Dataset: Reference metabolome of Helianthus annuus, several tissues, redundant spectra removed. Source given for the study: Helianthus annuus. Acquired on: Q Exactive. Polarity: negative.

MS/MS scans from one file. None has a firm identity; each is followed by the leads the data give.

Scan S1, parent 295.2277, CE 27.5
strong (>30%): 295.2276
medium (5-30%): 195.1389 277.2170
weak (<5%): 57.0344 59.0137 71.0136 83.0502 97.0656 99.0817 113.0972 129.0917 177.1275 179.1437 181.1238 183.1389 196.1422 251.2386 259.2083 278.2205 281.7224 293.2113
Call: Tentatively the lipid FA 18:2;O (C18H32O3, [M-H]-). Estimated probability 0.54.
Fragment ions: 59.0137 = C2H3O2-; 113.0972 = C7H13O-; 183.1389 = C11H19O2-; 195.1389 = C12H19O2-; 295.2276 = precursor

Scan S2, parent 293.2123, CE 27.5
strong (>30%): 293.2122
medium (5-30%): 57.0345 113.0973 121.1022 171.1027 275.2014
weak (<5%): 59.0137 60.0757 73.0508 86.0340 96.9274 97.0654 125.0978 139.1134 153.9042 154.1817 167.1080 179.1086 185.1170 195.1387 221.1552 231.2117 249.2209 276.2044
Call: Ion formula C18H29O3-; adduct and structure open. Likely class: Fatty Acyls. Estimated probability 1.00.
Fragment ions: 57.0345 = C3H5O-; 59.0137 = C2H3O2-; 97.0654 = C6H9O-; 113.0973 = C7H13O-; 121.1022 = C9H13-; 125.0978 = C8H13O-; 139.1134 = C9H15O-; 167.1080 = C10H15O2-; 171.1027 = C9H15O3-; 179.1086 = C11H15O2-; 195.1387 = C12H19O2-; 221.1552 = C14H21O2-; 231.2117 = C17H27-; 293.2122 = precursor

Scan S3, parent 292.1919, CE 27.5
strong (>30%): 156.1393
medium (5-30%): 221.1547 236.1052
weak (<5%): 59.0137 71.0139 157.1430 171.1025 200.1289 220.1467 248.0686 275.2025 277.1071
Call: [M-H]- of C17H27NO3, probably Nonivamide, CCCCCCCCC(=O)NCc1ccc(O)c(OC)c1. Likely class: Phenols. Estimated probability 0.74.
Ranked candidates for C17H27NO3 [M-H]-: Nonivamide, CCCCCCCCC(=O)NCc1ccc(O)c(OC)c1 0.74; Nordihydrocapsaicin, COc1cc(CNC(=O)CCCCCC(C)C)ccc1O 0.16; not listed 0.10
Fragment ions: 156.1393 = C9H18NO- from *NC(=O)CCCCCCCC; 200.1289 = C10H18NO3-; 221.1547 = C14H21O2-

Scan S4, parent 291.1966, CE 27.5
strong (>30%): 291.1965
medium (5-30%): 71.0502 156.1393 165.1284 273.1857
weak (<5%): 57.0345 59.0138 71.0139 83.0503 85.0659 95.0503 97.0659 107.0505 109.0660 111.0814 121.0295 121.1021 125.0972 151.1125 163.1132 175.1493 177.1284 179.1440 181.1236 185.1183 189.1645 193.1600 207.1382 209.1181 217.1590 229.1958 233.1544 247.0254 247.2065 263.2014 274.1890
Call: C18H27O3-; most likely C18H28O3 as [M-H]-. No structure assigned. Estimated probability 0.95.
Fragment ions: 57.0345 = C3H5O-; 59.0138 = C2H3O2-; 71.0139 = C3H3O2-; 71.0502 = C4H7O-; 83.0503 = C5H7O-; 85.0659 = C5H9O-; 95.0503 = C6H7O-; 97.0659 = C6H9O-; 107.0505 = C7H7O-; 109.0660 = C7H9O-; 111.0814 = C7H11O-; 121.0295 = C7H5O2-; 121.1021 = C9H13-; 125.0972 = C8H13O-; 151.1125 = C10H15O-; 163.1132 = C11H15O-; 165.1284 = C11H17O-; 175.1493 = C13H19-; 177.1284 = C12H17O-; 179.1440 = C12H19O-; 181.1236 = C11H17O2-; 185.1183 = C10H17O3-; 189.1645 = C14H21-; 193.1600 = C13H21O-; 209.1181 = C12H17O3-; 247.2065 = C17H27O-; 291.1965 = precursor

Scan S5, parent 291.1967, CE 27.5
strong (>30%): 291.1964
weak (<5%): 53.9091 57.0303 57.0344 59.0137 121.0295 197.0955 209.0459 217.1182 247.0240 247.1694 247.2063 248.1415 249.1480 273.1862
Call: Ion formula C18H27O3-; adduct and structure open.

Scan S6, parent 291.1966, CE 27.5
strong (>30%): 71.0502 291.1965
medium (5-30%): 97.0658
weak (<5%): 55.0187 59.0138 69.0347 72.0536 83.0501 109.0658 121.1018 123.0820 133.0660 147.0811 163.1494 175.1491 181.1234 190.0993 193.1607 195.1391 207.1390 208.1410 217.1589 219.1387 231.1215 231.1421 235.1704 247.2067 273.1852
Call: Probably FA 18:4;O, C18H28O3, as [M-H]-. Estimated probability 0.77.
Fragment ions: 59.0138 = C2H3O2-; 71.0502 = C4H7O-; 97.0658 = C6H9O-; 181.1234 = C11H17O2-; 207.1390 = C13H19O2-; 235.1704 = C15H23O2-; 247.2067 = C17H27O-; 291.1965 = precursor

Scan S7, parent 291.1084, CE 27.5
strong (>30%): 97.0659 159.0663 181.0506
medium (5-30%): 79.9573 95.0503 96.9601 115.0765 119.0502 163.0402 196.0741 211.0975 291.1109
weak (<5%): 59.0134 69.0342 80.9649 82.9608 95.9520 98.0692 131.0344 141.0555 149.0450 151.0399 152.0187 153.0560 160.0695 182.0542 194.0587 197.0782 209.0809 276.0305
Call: Best ion formula, uncertain: C12H19O8-. Estimated probability 0.51.
Fragment ions: 95.0503 = C6H7O-; 97.0659 = C6H9O-; 115.0765 = C6H11O2-; 119.0502 = C8H7O-; 159.0663 = C7H11O4-; 163.0402 = C9H7O3-; 181.0506 = C9H9O4-; 196.0741 = C10H12O4-•; 211.0975 = C11H15O4-; 291.1109 = precursor

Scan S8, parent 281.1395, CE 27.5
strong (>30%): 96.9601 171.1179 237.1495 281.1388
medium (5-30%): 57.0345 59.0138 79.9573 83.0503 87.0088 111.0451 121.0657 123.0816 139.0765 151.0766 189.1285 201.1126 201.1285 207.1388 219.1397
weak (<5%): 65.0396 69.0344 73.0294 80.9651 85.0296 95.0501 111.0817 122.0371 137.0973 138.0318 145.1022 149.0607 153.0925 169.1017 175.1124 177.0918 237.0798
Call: C15H21O5-; most likely C15H22O5 as [M-H]-. No structure assigned. Likely class: Prenol lipids. Estimated probability 0.95.
Ranked candidates for C15H22O5 [M-H]-: CC(C=CC1(O)C2(C)COC1(C)CC(O)C2)=CC(=O)O 0.43; CC(C=CC1CC2(CO2)CC(CC(=O)O)O1)=CCCO 0.09; not listed 0.48
Fragment ions: 57.0345 = C3H5O-; 59.0138 = C2H3O2-; 65.0396 = C5H5-; 69.0344 = C4H5O-; 73.0294 = C3H5O2-; 83.0503 = C5H7O-; 85.0296 = C4H5O2-; 87.0088 = C3H3O3-; 95.0501 = C6H7O-; 111.0451 = C6H7O2-; 111.0817 = C7H11O-; 121.0657 = C8H9O-; 123.0816 = C8H11O-; 137.0973 = C9H13O-; 139.0765 = C8H11O2-; 145.1022 = C11H13-; 149.0607 = C9H9O2-; 151.0766 = C9H11O2-; 153.0925 = C9H13O2-; 171.1179 = C13H15-; 175.1124 = C12H15O-; 177.0918 = C11H13O2-; 189.1285 = C13H17O-; 201.1285 = C14H17O-; 207.1388 = C13H19O2-; 219.1397 = C14H19O2-; 237.1495 = C14H21O3-; 281.1388 = precursor

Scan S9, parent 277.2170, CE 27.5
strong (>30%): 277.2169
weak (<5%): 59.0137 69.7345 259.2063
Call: Tentatively the lipid FA 18:3 (C18H30O2, [M-H]-). Estimated probability 0.59.
Fragment ions: 59.0137 = C2H3O2-; 277.2169 = precursor

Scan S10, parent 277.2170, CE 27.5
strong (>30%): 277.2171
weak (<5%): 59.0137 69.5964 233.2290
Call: Ion formula C18H29O2-; adduct and structure open.

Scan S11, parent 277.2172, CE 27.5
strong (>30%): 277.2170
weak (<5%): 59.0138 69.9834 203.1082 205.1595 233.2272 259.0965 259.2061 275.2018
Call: C18H29O2-; most likely C18H30O2 as [M-H]-. No structure assigned. Likely class: Fatty Acyls. Estimated probability 0.94.
Fragment ions: 59.0138 = C2H3O2-; 205.1595 = C14H21O-; 233.2272 = C17H29-; 277.2170 = precursor

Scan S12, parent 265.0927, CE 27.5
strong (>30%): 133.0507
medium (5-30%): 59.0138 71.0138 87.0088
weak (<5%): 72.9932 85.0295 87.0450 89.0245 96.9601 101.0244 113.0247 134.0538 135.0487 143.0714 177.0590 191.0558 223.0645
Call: C10H17O8-; most likely C10H18O8 as [M-H]-. No structure assigned. Estimated probability 0.86.
Fragment ions: 59.0138 = C2H3O2-; 71.0138 = C3H3O2-; 87.0088 = C3H3O3-; 89.0245 = C3H5O3-; 133.0507 = C5H9O4-

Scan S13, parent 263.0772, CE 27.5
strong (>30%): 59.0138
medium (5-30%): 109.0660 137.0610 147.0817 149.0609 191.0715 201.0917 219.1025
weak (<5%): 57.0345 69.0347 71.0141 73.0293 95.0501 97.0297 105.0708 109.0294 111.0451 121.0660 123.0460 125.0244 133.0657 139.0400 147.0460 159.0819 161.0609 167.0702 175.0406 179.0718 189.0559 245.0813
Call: Best ion formula, uncertain: C10H15O8-. Estimated probability 0.54.
Fragment ions: 59.0138 = C2H3O2-; 109.0660 = C7H9O-; 121.0660 = C8H9O-; 137.0610 = C8H9O2-; 149.0609 = C9H9O2-

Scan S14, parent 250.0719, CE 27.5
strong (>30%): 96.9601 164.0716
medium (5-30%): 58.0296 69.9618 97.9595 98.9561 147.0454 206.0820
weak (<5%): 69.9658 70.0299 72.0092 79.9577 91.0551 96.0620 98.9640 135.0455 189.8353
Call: C12H12NO5-; most likely C12H13NO5 as [M-H]-. No structure assigned.

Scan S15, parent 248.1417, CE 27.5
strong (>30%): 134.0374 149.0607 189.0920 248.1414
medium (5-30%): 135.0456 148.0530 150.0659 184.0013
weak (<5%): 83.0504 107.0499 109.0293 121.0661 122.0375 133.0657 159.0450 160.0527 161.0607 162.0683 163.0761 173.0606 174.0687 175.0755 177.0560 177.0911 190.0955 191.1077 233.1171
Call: Best ion formula, uncertain: C13H18N3O2-. Estimated probability 0.79.
Fragment ions: 135.0456 = C8H7O2-; 149.0607 = C9H9O2-; 189.0920 = C12H13O2-; 248.1414 = precursor

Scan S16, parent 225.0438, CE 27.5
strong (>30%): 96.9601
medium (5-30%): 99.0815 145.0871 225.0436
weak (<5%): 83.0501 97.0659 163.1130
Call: Likely inorganic or metal-containing ion. Estimated probability 0.80.
